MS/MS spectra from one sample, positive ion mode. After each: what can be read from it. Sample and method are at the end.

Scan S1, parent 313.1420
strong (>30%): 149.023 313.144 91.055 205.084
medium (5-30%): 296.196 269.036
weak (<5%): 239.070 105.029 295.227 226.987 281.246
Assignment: Likely Benzyl butyl phthalate, CCCCOC(=O)c1ccccc1C(=O)OCc1ccccc1 or a close isomer (C19H20O4, [M+H]+). Likely class: Benzene and substituted derivatives. Retention 725 s.
Chance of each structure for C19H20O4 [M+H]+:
- 0.45 Benzyl butyl phthalate, CCCCOC(=O)c1ccccc1C(=O)OCc1ccccc1
- 0.55 other
Peak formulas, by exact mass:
- 91.055 C7H7+
- 149.023 C8H5O3+
- 205.084 C12H13O3+
- 239.070 C15H11O3+ (C4H10O lost)
- 313.144 precursor

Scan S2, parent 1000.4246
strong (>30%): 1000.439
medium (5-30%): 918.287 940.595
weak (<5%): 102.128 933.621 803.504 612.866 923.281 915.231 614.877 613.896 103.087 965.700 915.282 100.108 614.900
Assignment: Low-mass fragments fit 103.087 C4H11N2O+, 102.128 C6H16N+. Retention 628 s.

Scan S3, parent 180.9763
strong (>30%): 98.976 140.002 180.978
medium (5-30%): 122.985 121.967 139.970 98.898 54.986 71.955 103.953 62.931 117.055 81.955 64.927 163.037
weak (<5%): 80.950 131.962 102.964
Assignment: Likely inorganic or metal-containing ion. Retention 680 s.

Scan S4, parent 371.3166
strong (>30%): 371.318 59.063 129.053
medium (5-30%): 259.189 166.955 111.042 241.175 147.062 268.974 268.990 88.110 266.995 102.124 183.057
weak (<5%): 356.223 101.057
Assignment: Best ion formula, uncertain: C22H43O4+. The call may need more than this one scan. Retention 515 s.

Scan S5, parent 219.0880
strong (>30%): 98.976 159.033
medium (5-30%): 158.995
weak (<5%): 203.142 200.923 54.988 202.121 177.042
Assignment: Likely metal adduct ion. Retention 577 s.

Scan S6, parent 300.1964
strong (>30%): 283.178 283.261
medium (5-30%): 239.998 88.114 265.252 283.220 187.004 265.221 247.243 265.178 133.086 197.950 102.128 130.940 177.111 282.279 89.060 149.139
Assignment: Low-mass fragments fit 102.128 C6H16N+, 89.060 C4H9O2+. Retention 574 s.

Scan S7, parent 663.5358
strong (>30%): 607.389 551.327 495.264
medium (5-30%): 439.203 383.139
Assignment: Best ion formula, uncertain: C39H76KO5+. Another ion of the same compound would help confirm this. Retention 533 s.

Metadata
Study design: Tibialis anterior muscle from wild type mice and mdx/mTR mice, a model of muscular dystrophy, was profiled by metabolomics and shotgun lipidomics. The two genotype groups (6 mice each) are compared.
Run type: standard
Material: lipid standards
Method: positive mode
Data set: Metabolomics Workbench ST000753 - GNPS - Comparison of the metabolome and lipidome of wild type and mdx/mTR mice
